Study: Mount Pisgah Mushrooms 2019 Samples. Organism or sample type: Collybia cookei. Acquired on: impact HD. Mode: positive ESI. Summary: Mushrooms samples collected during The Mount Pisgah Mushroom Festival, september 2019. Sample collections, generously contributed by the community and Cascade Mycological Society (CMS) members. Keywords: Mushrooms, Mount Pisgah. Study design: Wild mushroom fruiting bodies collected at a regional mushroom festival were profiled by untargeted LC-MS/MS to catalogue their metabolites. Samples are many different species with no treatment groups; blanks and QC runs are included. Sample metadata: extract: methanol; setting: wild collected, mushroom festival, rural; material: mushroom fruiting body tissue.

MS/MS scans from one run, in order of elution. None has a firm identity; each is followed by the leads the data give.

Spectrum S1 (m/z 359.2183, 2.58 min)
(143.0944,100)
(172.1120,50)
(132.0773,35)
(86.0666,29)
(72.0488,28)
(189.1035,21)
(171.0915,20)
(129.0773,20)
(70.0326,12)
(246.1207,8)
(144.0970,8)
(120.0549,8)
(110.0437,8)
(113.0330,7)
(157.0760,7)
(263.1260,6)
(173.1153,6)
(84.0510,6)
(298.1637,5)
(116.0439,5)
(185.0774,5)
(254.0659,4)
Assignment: By mass alone: 157.0760 C10H9N2+, 120.0549 C6H6N3+.

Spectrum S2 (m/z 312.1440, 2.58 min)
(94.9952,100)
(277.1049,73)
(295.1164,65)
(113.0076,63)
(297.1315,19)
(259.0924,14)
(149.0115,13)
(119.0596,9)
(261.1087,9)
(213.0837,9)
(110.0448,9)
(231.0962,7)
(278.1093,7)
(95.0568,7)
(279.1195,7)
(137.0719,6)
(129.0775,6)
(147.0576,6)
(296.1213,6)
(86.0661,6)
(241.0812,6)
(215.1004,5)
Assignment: Precursor loses NH3 to 295.1164. By mass alone: 119.0596 C7H7N2+. Tentative formulas, best first: C19H22NOS+ (42% of fragment height).

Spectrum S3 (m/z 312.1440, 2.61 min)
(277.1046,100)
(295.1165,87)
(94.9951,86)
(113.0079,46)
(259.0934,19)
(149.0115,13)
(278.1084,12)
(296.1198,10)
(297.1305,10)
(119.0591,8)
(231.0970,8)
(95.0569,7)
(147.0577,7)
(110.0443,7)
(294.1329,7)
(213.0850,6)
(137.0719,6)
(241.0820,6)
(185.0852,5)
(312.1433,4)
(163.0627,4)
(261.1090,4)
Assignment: Precursor loses NH3 to 295.1165. Tentative formulas, best first: C19H22NOS+ (39% of fragment height).

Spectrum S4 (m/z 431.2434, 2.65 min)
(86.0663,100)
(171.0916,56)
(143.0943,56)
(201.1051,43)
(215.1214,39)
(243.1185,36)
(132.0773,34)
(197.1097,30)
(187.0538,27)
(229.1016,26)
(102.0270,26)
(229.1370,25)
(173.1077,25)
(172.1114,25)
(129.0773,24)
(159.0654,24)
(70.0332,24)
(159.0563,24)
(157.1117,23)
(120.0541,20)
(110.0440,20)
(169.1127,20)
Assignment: By mass alone: 172.1114 C12H14N+, 171.0916 C11H11N2+.

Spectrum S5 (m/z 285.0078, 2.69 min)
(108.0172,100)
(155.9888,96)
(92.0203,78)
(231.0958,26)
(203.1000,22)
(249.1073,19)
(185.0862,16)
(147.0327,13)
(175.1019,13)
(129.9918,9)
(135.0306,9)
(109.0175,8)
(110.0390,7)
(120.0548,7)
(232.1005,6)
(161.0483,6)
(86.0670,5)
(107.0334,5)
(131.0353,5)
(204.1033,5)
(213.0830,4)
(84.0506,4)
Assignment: Unknown.

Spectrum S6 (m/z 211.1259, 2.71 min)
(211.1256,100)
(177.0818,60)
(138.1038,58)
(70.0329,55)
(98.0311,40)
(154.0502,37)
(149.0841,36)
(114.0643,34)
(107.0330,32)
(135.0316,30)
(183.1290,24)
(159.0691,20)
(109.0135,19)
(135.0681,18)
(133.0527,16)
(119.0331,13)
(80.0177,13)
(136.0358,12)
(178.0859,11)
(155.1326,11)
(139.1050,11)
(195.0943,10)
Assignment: Unknown.

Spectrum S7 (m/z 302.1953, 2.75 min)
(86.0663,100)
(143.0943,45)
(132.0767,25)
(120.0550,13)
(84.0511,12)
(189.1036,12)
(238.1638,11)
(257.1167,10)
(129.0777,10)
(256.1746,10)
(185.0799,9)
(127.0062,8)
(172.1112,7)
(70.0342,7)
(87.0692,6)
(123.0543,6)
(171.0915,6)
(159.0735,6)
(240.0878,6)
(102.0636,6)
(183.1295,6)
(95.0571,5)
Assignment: By mass alone: 120.0550 C6H6N3+.

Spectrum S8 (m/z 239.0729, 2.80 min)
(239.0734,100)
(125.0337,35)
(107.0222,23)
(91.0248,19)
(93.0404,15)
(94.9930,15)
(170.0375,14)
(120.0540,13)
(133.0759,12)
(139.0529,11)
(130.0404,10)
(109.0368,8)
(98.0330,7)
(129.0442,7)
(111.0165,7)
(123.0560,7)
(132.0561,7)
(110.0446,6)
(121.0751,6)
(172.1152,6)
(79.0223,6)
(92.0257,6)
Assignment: By mass alone: 125.0337 C5H5N2O2+.

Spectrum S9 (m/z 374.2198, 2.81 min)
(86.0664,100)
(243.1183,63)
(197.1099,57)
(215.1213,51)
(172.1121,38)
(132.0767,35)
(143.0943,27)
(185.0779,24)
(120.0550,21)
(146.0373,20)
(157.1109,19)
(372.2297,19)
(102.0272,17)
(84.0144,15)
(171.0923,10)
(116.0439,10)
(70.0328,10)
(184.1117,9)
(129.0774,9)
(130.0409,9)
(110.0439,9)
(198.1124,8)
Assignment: By mass alone: 172.1121 C12H14N+, 120.0550 C6H6N3+.

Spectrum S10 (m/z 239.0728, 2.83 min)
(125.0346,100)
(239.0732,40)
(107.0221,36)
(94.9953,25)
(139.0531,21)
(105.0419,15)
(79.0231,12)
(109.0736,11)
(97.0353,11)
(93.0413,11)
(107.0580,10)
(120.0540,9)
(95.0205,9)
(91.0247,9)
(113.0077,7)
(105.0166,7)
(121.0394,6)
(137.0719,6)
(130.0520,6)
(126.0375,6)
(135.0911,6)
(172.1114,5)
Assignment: Not annotated.

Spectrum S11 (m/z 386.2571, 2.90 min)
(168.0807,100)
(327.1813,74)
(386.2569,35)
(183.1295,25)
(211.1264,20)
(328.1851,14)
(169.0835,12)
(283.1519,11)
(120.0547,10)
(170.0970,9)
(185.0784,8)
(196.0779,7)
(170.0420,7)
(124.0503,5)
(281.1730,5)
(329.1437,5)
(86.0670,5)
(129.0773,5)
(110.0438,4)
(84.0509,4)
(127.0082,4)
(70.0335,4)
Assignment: Precursor loses C3H9N to 327.1813. By mass alone: 170.0970 C12H12N+, 124.0503 C5H6N3O+.

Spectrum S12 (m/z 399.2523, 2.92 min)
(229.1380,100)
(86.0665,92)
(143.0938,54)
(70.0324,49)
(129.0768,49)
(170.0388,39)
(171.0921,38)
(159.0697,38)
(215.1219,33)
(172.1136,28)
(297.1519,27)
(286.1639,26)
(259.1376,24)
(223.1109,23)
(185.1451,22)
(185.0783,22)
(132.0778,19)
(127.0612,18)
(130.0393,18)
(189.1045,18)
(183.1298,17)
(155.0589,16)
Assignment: By mass alone: 130.0393 C7H4N3+.

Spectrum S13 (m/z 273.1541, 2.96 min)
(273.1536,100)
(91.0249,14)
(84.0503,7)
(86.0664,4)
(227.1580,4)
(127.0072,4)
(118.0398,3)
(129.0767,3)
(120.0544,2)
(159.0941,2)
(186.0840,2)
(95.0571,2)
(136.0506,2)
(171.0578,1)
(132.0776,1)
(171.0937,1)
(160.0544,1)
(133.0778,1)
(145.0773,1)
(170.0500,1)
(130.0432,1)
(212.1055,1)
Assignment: Not annotated.

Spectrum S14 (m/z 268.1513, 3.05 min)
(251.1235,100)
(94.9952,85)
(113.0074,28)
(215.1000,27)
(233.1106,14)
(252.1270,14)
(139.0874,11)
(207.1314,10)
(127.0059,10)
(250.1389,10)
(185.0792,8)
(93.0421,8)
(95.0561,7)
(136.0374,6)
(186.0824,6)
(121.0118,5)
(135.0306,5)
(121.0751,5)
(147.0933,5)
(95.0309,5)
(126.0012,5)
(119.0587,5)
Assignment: Precursor loses NH3 to 251.1235.

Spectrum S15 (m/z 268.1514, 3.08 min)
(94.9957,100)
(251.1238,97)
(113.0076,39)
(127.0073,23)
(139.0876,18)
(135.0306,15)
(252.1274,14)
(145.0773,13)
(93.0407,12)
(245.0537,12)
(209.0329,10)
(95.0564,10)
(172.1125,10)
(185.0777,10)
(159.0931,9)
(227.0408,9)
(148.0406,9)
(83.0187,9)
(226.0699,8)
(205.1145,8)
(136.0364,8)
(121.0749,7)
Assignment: Precursor loses NH3 to 251.1238.

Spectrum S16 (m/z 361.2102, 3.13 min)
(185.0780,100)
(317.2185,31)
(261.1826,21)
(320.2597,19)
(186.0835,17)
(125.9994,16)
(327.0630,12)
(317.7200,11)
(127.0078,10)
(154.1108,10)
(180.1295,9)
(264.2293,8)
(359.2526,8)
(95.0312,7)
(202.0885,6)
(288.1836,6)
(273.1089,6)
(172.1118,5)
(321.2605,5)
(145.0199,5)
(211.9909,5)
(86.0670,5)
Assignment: Precursor loses CO2 to 317.2185. By mass alone: 172.1118 C12H14N+.

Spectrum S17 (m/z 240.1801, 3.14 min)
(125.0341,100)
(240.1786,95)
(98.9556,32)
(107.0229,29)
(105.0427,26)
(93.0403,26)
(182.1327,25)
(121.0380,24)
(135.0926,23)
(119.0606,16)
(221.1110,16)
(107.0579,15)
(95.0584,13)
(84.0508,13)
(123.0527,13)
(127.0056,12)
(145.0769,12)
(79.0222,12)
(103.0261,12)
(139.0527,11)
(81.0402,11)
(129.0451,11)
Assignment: Unknown.

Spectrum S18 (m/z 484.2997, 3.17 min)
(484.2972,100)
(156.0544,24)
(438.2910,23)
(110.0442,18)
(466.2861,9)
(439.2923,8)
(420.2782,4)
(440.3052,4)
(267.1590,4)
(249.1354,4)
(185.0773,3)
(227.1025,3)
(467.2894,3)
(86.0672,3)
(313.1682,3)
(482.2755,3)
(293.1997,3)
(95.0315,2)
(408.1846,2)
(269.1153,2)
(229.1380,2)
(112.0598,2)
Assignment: Unknown.

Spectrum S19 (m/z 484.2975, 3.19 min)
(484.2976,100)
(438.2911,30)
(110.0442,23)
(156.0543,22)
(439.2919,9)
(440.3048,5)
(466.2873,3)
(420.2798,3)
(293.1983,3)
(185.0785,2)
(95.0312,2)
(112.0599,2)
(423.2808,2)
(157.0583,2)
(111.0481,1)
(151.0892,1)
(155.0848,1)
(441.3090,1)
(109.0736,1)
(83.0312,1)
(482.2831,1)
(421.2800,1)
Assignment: Precursor loses H2O to 466.2873, CO2 to 440.3048, CH2O2 to 438.2911, CH2O2 + H2O to 420.2798.

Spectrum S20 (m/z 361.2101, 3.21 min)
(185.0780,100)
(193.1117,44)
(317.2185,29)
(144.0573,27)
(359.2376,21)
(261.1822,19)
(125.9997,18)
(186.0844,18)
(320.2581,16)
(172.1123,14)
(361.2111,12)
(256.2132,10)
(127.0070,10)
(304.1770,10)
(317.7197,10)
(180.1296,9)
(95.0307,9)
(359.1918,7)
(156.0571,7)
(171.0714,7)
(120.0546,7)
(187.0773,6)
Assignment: Precursor loses CO2 to 317.2185.

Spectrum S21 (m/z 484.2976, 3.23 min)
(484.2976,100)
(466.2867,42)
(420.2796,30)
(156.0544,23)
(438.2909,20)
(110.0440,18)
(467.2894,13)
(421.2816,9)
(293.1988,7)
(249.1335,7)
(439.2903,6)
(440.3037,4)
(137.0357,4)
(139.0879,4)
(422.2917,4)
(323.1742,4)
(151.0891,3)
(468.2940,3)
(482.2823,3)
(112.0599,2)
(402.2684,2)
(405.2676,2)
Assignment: Precursor loses H2O to 466.2867, CH2O2 to 438.2909, CH2O2 + H2O to 420.2796.

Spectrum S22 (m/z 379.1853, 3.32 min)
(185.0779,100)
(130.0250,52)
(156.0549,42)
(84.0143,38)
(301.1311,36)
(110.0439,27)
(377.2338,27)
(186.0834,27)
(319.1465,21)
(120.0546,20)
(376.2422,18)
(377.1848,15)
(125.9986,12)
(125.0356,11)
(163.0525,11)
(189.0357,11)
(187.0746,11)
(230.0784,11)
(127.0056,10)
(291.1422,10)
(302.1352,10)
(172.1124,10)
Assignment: By mass alone: 172.1124 C12H14N+, 156.0549 C9H6N3+.
